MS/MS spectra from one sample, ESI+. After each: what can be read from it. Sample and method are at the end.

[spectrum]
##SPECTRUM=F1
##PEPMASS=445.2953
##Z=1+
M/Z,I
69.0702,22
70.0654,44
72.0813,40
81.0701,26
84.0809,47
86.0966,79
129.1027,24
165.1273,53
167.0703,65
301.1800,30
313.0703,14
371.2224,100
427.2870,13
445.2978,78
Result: Low-mass fragments fit 165.1273 C11H17O+, 129.1027 C6H13N2O+, 86.0966 C5H12N+, 84.0809 C5H10N+, 81.0701 C6H9+, 72.0813 C4H10N+, 70.0654 C4H8N+, 69.0702 C5H9+. Commonly read as 86.0966 (leucine or isoleucine immonium), 84.0809 (lysine or pipecolate immonium), 70.0654 (proline immonium), though other structures fit. Elutes at 184 s.

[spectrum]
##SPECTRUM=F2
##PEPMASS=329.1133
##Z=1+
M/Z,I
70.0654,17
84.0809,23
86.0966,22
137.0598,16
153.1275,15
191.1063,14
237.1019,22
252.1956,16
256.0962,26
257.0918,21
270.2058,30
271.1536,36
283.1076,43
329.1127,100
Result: C17H17N2O5+; most likely C17H16N2O5 as [M+H]+. No structure assigned. A better scan would help confirm this. Estimated probability 0.76. Elutes at 184 s.
Peak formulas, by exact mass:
- 70.0654 C4H8N+
- 84.0809 C5H10N+
- 137.0598 C8H9O2+
- 237.1019 C15H13N2O+ (C2H4O4 lost)
- 256.0962 C15H14NO3+ (C2H3NO2 lost)
- 257.0918 C14H13N2O3+ (C3H4O2 lost)
- 283.1076 C16H15N2O3+ (CH2O2 lost)
- 329.1127 C17H17N2O5+ precursor

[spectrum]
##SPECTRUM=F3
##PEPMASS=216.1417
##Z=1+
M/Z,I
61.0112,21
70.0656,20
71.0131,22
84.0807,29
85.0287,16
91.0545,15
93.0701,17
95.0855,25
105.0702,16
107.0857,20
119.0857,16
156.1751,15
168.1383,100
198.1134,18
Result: Losses from the precursor: CH4S to 168.1383. Ranked ion formulas (unconfirmed): C11H22NOS+ (73% of fragment height). If right, neutral C11H21NOS, [M+H]+. If C11H22NOS+: main product ions: 168.1383 C10H18NO+, 156.1751 C10H22N+, 119.0857 C9H11+, 107.0857 C8H11+, 105.0702 C8H9+, 95.0855 C7H11+, 93.0701 C7H9+, 91.0545 C7H7+, 84.0807 C5H10N+, 70.0656 C4H8N+, 61.0112 C2H5S+. Elutes at 184 s.

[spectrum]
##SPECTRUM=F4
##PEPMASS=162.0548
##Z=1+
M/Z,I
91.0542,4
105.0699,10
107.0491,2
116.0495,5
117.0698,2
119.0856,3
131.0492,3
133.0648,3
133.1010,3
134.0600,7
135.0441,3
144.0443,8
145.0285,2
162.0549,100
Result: C9H8NO2+; most likely C9H7NO2 as [M+H]+. No structure assigned. Estimated probability 0.94. Elutes at 184 s.
Peak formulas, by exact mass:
- 91.0542 C7H7+ (C2HNO2 lost)
- 107.0491 C7H7O+ (C2HNO lost)
- 116.0495 C8H6N+ (CH2O2 lost)
- 134.0600 C8H8NO+ (CO lost)
- 135.0441 C8H7O2+ (HCN lost)
- 144.0443 C9H6NO+ (H2O lost)
- 145.0285 C9H5O2+ (NH3 lost)
- 162.0549 C9H8NO2+ precursor
Structure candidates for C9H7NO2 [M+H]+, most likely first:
- 4,6-Dihydroxyquinoline, O=c1cc[nH]c2ccc(O)cc12 7%
- 1,5-isoquinolinediol, O=c1[nH]ccc2c(O)cccc12 6%
- quinoline-2,6-diol, Oc1ccc2nc(O)ccc2c1 6%
- not listed 81%

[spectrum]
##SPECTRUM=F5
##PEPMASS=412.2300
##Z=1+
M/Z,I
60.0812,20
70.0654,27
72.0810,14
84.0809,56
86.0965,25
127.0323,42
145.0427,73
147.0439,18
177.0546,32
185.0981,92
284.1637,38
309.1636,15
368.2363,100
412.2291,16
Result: Low-mass fragments fit 86.0965 C5H12N+, 84.0809 C5H10N+, 72.0810 C4H10N+, 70.0654 C4H8N+, 60.0812 C3H10N+. Commonly read as 84.0809 (lysine or pipecolate immonium), 70.0654 (proline immonium), though other structures fit. Elutes at 185 s.

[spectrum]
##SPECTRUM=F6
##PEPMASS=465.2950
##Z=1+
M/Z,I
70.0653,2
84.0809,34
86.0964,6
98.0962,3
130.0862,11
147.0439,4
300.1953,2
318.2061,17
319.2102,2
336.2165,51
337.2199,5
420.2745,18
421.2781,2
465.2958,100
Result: Losses from the precursor: CH3NO to 420.2745. Ranked ion formulas (unconfirmed): C25H41N2O6+ (86% of fragment height). If C25H41N2O6+: main product ions: 420.2745 C24H38NO5+, 336.2165 C19H30NO4+, 318.2061 C19H28NO3+, 147.0439 C9H7O2+, 130.0862 C6H12NO2+, 98.0962 C6H12N+, 86.0964 C5H12N+, 84.0809 C5H10N+, 70.0653 C4H8N+. Elutes at 185 s.

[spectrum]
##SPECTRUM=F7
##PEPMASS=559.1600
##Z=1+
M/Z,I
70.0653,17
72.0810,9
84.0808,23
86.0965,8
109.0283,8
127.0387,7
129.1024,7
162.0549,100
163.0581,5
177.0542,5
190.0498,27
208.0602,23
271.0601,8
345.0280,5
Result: Low-mass fragments fit 129.1024 C6H13N2O+, 127.0387 C6H7O3+, 109.0283 C6H5O2+, 86.0965 C5H12N+, 84.0808 C5H10N+, 72.0810 C4H10N+, 70.0653 C4H8N+. Commonly read as 84.0808 (lysine or pipecolate immonium), 70.0653 (proline immonium), though other structures fit. Elutes at 186 s.

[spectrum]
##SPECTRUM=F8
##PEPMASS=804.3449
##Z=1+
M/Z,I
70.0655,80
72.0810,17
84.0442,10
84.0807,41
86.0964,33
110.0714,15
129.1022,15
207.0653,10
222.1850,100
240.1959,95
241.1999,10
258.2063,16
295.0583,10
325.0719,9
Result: Low-mass fragments fit 129.1022 C6H13N2O+, 110.0714 C5H8N3+, 86.0964 C5H12N+, 84.0807 C5H10N+, 84.0442 C4H6NO+, 72.0810 C4H10N+, 70.0655 C4H8N+. Commonly read as 86.0964 (leucine or isoleucine immonium), 84.0807 (lysine or pipecolate immonium), 70.0655 (proline immonium), though other structures fit. Elutes at 186 s.

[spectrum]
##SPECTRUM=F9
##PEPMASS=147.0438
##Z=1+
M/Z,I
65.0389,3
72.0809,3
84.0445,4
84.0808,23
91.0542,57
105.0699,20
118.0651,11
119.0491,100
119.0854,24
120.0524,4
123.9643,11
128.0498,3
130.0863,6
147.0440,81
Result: Losses from the precursor: CO to 119.0491. Low-mass fragments fit 91.0542 C7H7+, 84.0808 C5H10N+. Commonly read as 91.0542 (benzyl or tropylium), 84.0808 (lysine or pipecolate immonium), though other structures fit. Elutes at 188 s.

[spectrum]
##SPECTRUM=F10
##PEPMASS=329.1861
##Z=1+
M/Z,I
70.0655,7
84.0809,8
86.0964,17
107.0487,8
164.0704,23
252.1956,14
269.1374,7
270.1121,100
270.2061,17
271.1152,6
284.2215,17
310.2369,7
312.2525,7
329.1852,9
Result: Tentative composition C19H25N2O3+. Estimated probability 0.84. Elutes at 188 s.
Peak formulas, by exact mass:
- 70.0655 C4H8N+
- 84.0809 C5H10N+
- 86.0964 C5H12N+
- 107.0487 C7H7O+
- 164.0704 C9H10NO2+
- 270.1121 C16H16NO3+ (C3H9N lost)
- 329.1852 C19H25N2O3+ precursor

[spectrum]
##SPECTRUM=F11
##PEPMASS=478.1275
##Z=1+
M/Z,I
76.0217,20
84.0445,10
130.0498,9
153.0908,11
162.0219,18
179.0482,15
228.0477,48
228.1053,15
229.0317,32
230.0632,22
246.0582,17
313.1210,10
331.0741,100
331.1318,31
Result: [M+H]+ of C21H23N3O8S; a weak lead is CC1=C(SCC(NC(=O)CCC(N)C(=O)O)C(=O)NCC(=O)O)C(=O)c2ccccc2C1=O or something close to it. Class: Carboxylic acids and derivatives. A better scan would help confirm this. Estimated probability 0.51. Elutes at 188 s.
Peak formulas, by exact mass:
- 76.0217 C2H6NS+
- 84.0445 C4H6NO+
- 130.0498 C5H8NO3+
- 153.0908 C9H13O2+
- 162.0219 C5H8NO3S+
- 228.0477 C13H10NOS+
- 228.1053 C11H18NO2S+
- 229.0317 C13H9O2S+
- 230.0632 C13H12NOS+
- 246.0582 C13H12NO2S+
- 331.0741 C16H15N2O4S+
- 331.1318 C20H17N3O2+•
Structure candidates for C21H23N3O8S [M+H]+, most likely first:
- CC1=C(SCC(NC(=O)CCC(N)C(=O)O)C(=O)NCC(=O)O)C(=O)c2ccccc2C1=O 30%
- CC1=C(SCC(NC(=O)C(N)CCC(=O)O)C(=O)NCC(=O)O)C(=O)c2ccccc2C1=O 10%
- not listed 60%

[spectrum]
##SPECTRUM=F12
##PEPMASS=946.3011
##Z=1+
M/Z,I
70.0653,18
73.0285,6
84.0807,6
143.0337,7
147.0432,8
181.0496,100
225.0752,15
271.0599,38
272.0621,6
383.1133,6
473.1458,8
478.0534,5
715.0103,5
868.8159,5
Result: Low-mass fragments fit 84.0807 C5H10N+, 73.0285 C3H5O2+, 70.0653 C4H8N+. Commonly read as 70.0653 (proline immonium), though other structures fit. Elutes at 189 s.

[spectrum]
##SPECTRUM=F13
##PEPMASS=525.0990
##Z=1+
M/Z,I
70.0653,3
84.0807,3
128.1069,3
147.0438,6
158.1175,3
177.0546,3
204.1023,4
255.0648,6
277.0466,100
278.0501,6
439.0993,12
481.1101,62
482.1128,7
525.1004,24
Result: [M+Na]+ of C24H22O12; probably Malonyldaidzin, O=C(O)CC(=O)OCC1OC(Oc2ccc3c(=O)c(-c4ccc(O)cc4)coc3c2)C(O)C(O)C1O or a near isomer. Estimated probability 0.81. Elutes at 189 s.
Peak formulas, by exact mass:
- 147.0438 C9H7O2+
- 255.0648 C15H11O4+
- 277.0466 C15H10NaO4+
- 439.0993 C21H20NaO9+ (C3H2O3 lost)
- 481.1101 C23H22NaO10+ (CO2 lost)
- 525.1004 C24H22NaO12+ precursor
Structure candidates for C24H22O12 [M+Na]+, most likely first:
- Malonyldaidzin, O=C(O)CC(=O)OCC1OC(Oc2ccc3c(=O)c(-c4ccc(O)cc4)coc3c2)C(O)C(O)C1O 43%
- O=C(O)CC(=O)OCC1OC(Oc2cc(O)c3c(=O)c(-c4ccccc4)coc3c2)C(O)C(O)C1O 7%
- not listed 50%

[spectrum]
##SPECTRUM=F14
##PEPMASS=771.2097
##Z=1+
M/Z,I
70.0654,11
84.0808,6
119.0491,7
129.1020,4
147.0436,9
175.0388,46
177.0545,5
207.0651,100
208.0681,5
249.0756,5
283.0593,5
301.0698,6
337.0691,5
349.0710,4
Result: Low-mass fragments fit 84.0808 C5H10N+, 70.0654 C4H8N+. Elutes at 190 s.

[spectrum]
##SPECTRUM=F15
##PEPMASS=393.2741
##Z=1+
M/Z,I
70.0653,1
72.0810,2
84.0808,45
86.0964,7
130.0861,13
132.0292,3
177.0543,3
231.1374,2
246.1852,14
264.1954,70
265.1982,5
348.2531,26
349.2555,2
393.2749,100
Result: Losses from the precursor: CH3NO to 348.2531. Ranked ion formulas (unconfirmed): C22H37N2O4+ (86% of fragment height). If right, neutral C22H36N2O4, [M+H]+. If C22H37N2O4+: fragments: 348.2531 C21H34NO3+, 264.1954 C16H26NO2+, 246.1852 C16H24NO+, 177.0543 C10H9O3+, 132.0292 C4H6NO4+, 130.0861 C6H12NO2+, 86.0964 C5H12N+, 84.0808 C5H10N+. Elutes at 190 s.

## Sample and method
Source given for the study: C57BL/6N
Mass spectrometer: Q Exactive
Material: control food
Time: surgery
Method: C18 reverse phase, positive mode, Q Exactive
Extract: methanol-water (1:1)
Latitude and longitude as deposited: 42.06 N, 87.67 W
Title: ONR Primary - Stool
